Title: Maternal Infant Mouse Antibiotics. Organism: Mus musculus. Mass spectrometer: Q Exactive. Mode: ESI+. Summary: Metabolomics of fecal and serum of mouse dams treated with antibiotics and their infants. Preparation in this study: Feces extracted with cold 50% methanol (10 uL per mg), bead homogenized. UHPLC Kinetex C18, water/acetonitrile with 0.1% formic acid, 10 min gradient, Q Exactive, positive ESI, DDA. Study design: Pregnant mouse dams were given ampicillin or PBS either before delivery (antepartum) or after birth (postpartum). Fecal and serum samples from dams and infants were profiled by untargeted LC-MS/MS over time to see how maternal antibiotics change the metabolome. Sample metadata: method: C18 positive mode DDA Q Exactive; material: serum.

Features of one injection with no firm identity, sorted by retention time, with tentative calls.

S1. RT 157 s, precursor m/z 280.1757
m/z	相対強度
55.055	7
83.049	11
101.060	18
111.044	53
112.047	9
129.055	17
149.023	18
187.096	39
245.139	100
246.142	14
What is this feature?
Losses from the precursor: H2O + NH3 to 245.139. Assigned ions: 245.139 C12H21O5+, 187.096 C9H15O4+, 111.044 C6H7O2+, 101.060 C5H9O2+. Tentatively bis(2-hydroxypropyl) hexanedioate, CC(O)COC(=O)CCCCC(=O)OCC(C)O or a related isomer (C12H22O6, [M+NH4]+). Likely class: Fatty Acyls.
Structure candidates for C12H22O6 [M+NH4]+, most likely first: bis(2-hydroxypropyl) hexanedioate, CC(O)COC(=O)CCCCC(=O)OCC(C)O, p=0.39 | bis(1-hydroxypropan-2-yl) hexanedioate, CC(CO)OC(=O)CCCCC(=O)OC(C)CO, p=0.07 | bis(3-hydroxypropyl) hexanedioate, O=C(CCCCC(=O)OCCCO)OCCCO, p=0.04 | other, p=0.50

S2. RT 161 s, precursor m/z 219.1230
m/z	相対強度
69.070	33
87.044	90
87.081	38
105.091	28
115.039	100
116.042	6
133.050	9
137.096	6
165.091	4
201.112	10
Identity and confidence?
Losses from the precursor: H2O to 201.112, C5H8O4 to 87.081. Assigned ions: 201.112 C10H17O4+, 115.039 C5H7O3+, 105.091 C5H13O2+, 87.081 C5H11O+, 87.044 C4H7O2+, 69.070 C5H9+. Tentatively neopentyl glycol glutarate, CC(C)(CO)COC(=O)CCCC(=O)O (C10H18O5, [M+H]+). Likely class: Hydroxy acids and derivatives.
Structure candidates for C10H18O5 [M+H]+, most likely first: neopentyl glycol glutarate, CC(C)(CO)COC(=O)CCCC(=O)O, p=0.63 | 5-(5-hydroxypentoxy)-5-oxopentanoic acid, O=C(O)CCCC(=O)OCCCCCO, p=0.04 | other, p=0.33

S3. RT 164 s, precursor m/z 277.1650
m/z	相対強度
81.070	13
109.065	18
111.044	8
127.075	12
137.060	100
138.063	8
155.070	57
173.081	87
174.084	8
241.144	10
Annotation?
Losses from the precursor: 2 H2O to 241.144. Fragments: 173.081 C8H13O4+, 137.060 C8H9O2+. Ion formula probably C13H25O6+.

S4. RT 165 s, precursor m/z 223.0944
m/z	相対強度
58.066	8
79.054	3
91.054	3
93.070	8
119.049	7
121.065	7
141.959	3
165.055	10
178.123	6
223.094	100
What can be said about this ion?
Fragment formulas: 121.065 C8H9O+, 93.070 C7H9+. Ion C10H16NaO4+, likely [M+Na]+ of C10H16O4; structure open.

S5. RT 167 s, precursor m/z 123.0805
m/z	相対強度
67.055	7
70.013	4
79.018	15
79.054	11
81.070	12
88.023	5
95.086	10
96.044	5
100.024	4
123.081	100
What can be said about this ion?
Losses from the precursor: CO to 95.086, C2H2O to 81.070. Peaks explained: 95.086 C7H11+, 81.070 C6H9+, 79.054 C6H7+, 79.018 C5H3O+. Ion C8H11O+, likely [M+H]+ of C8H10O; structure open.

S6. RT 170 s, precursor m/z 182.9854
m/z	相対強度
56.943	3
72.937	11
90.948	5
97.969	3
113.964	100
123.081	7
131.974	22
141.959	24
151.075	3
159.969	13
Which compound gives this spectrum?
Likely inorganic or metal-containing ion.

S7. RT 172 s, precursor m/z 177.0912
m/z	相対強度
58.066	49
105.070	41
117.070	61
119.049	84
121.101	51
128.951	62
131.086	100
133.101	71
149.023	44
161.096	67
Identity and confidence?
Losses from the precursor: CO2 to 133.101, CH2O2 to 131.086, C2H4O2 to 117.070. Assigned ions: 133.101 C10H13+, 131.086 C10H11+, 121.101 C9H13+, 119.049 C8H7O+, 117.070 C9H9+, 105.070 C8H9+. Ion C11H13O2+, likely [M+H]+ of C11H12O2; structure open.
Structure candidates for C11H12O2 [M+H]+, most likely first: Allyl phenylacetate, C=CCOC(=O)Cc1ccccc1, p=0.09 | Cinnamyl acetate, CC(=O)OCC=Cc1ccccc1, p=0.07 | other, p=0.84

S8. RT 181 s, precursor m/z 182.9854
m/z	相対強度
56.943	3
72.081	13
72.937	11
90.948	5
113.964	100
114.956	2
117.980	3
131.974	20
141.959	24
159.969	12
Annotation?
Likely inorganic or metal-containing ion.

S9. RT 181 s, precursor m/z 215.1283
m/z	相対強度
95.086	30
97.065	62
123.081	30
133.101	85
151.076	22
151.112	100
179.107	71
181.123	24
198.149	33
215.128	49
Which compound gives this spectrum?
Losses from the precursor: 2 H2O to 179.107, CH2O2 + H2O to 151.112. The ion is C11H19O4+. This scan alone may not settle the call.

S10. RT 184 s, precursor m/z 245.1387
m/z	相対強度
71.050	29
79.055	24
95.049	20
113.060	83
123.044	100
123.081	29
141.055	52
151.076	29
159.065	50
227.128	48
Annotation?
Losses from the precursor: H2O to 227.128. Assigned ions: 141.055 C7H9O3+, 123.044 C7H7O2+, 113.060 C6H9O2+. Ion C12H21O5+, likely [M+H]+ of C12H20O5; structure open.

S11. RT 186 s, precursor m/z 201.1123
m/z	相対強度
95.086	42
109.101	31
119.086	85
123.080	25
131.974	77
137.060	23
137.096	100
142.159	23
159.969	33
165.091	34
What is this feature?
Losses from the precursor: 2 H2O to 165.091, CH2O2 + H2O to 137.096. Fragments: 137.096 C9H13O+, 119.086 C9H11+. Ion C10H17O4+, likely [M+H]+ of C10H16O4; structure open.

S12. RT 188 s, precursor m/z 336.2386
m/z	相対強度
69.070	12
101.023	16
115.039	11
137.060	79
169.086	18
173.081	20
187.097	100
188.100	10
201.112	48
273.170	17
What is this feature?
Ion C16H34NO6+, likely [M+NH4]+ of C16H30O6; structure open. Likely class: Fatty Acyls. This scan alone may not settle the call.
Structure candidates for C16H30O6 [M+NH4]+, most likely first: 7,8-dihydroxyhexadecanedioic acid, O=C(O)CCCCCCCC(O)C(O)CCCCCC(=O)O, p=0.11 | other, p=0.89

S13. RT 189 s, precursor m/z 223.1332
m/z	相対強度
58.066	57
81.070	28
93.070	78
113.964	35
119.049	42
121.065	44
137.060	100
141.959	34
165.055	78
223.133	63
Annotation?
Fragments: 165.055 C9H9O3+, 137.060 C8H9O2+, 93.070 C7H9+. Ion C13H19O3+, likely [M+H]+ of C13H18O3; structure open.

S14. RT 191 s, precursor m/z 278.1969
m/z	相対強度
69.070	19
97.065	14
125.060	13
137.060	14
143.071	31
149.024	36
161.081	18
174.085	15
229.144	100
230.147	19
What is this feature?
Ion C13H28NO5+, likely [M+NH4]+ of C13H24O5; structure open. This scan alone may not settle the call.

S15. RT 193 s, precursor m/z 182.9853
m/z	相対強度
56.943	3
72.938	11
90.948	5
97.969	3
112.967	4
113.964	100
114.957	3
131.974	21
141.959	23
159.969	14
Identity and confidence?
Likely inorganic or metal-containing ion.

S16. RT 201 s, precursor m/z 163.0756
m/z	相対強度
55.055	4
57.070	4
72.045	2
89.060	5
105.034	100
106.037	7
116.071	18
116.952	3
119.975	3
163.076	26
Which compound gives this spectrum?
The ion is C10H11O2+. This scan alone may not settle the call.
Structure candidates for C10H10O2 [M+H]+, most likely first: Benzoylacetone, CC(=O)CC(=O)c1ccccc1, p=0.35 | Allyl benzoate, C=CCOC(=O)c1ccccc1, p=0.16 | other, p=0.49

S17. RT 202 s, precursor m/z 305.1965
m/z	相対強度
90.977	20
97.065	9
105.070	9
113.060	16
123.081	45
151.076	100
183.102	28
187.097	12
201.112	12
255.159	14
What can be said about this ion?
Assigned ions: 255.159 C14H23O4+, 201.112 C10H17O4+, 187.097 C9H15O4+, 151.076 C9H11O2+, 123.081 C8H11O+, 113.060 C6H9O2+. Ion C15H29O6+, likely [M+H]+ of C15H28O6; structure open.

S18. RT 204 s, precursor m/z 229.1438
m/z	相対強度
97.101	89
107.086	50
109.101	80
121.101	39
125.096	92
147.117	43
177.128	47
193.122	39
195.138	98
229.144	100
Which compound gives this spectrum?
Losses from the precursor: 2 H2O to 193.122, C5H8O4 to 97.101. Assigned ions: 193.122 C12H17O2+, 147.117 C11H15+, 125.096 C8H13O+, 109.101 C8H13+, 107.086 C8H11+, 97.101 C7H13+. The ion is C12H21O4+.

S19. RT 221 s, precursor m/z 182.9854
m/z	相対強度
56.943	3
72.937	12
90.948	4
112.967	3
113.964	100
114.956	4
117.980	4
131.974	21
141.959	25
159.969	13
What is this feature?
Likely inorganic or metal-containing ion.

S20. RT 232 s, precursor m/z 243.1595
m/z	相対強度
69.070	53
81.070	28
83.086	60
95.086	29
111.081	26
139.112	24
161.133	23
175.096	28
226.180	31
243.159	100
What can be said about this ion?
Losses from the precursor: C5H8 to 175.096. Small ions: 111.081 C7H11O+, 95.086 C7H11+, 83.086 C6H11+, 81.070 C6H9+, 69.070 C5H9+. Formula: undetermined. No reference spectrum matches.

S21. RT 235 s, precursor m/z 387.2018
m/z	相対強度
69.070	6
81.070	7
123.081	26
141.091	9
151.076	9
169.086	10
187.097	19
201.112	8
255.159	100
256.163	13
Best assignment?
Losses from the precursor: C5H8O4 to 255.159. Main product ions: 255.159 C14H23O4+, 187.097 C9H15O4+, 123.081 C8H11O+. Ion C19H31O8+, likely [M+H]+ of C19H30O8; structure open.

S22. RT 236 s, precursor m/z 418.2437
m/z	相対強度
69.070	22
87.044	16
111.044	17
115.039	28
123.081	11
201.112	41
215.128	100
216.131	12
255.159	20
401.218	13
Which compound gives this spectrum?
Losses from the precursor: NH3 to 401.218. Assigned ions: 215.128 C11H19O4+, 201.112 C10H17O4+. Likely (AA-BD)2 cylic, O=C1CCCCC(=O)OCCCCOC(=O)CCCCC(=O)OCCCCO1 or a close isomer (C20H32O8, [M+NH4]+).
Structure candidates for C20H32O8 [M+NH4]+, most likely first: (AA-BD)2 cylic, O=C1CCCCC(=O)OCCCCOC(=O)CCCCC(=O)OCCCCO1, p=0.20 | other, p=0.80

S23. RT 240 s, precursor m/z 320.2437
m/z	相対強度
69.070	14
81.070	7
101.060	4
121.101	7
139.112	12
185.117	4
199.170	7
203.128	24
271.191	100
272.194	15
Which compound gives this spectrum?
Peaks explained: 271.191 C15H27O4+, 203.128 C10H19O4+, 139.112 C9H15O+, 69.070 C5H9+. Ion C16H34NO5+, likely [M+NH4]+ of C16H30O5; structure open.

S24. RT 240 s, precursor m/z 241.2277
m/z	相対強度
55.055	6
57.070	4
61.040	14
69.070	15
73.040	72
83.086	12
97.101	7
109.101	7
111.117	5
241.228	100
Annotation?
Main product ions: 73.040 C2H5N2O+, 69.070 C5H9+. Ion C14H29N2O+, likely [M+H]+ of C14H28N2O; structure open.
Structure candidates for C14H28N2O [M+H]+, most likely first: 4-undecylimidazolidin-2-one, CCCCCCCCCCCC1CNC(=O)N1, p=0.08 | 5,5-dipentyl-1,3-diazinan-2-one, CCCCCC1(CCCCC)CNC(=O)NC1, p=0.07 | 4,5,6-tri(propan-2-yl)-1,3-diazepan-2-one, CC(C)C1CNC(=O)NC(C(C)C)C1C(C)C, p=0.04 | CCCCCC1(CCCCC)CCNC(=O)N1 (in silico), p=0.03 | other, p=0.78

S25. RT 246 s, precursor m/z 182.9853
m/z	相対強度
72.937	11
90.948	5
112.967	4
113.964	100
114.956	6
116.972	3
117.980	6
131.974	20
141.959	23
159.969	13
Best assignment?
Likely inorganic or metal-containing ion.

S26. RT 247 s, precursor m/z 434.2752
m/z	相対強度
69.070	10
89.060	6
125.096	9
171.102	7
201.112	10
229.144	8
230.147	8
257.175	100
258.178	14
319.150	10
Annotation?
Ion formula probably C21H40NO8+. Another ion of the same compound would help confirm this.

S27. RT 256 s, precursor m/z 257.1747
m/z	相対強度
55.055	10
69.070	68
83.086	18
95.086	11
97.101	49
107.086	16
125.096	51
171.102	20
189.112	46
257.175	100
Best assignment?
Losses from the precursor: C5H8 to 189.112. Main product ions: 125.096 C8H13O+, 97.101 C7H13+, 69.070 C5H9+. Ion C14H25O4+, likely [M+H]+ of C14H24O4; structure open.
Structure candidates for C14H24O4 [M+H]+, most likely first: 1,7-dioxacyclohexadecane-8,16-dione, O=C1CCCCCCCC(=O)OCCCCCO1, p=0.15 | 3,3-dimethyl-1,5-dioxacyclotetradecane-6,14-dione, CC1(C)COC(=O)CCCCCCCC(=O)OC1, p=0.15 | other, p=0.70

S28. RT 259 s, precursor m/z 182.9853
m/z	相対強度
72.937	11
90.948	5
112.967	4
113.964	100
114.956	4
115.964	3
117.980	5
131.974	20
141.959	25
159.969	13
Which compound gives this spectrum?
Likely inorganic or metal-containing ion.

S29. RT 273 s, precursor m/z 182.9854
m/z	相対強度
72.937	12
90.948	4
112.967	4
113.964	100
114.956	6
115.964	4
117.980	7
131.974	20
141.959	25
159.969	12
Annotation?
Likely inorganic or metal-containing ion.

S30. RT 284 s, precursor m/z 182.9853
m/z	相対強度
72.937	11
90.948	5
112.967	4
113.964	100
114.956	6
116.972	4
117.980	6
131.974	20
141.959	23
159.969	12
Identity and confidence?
Likely inorganic or metal-containing ion.
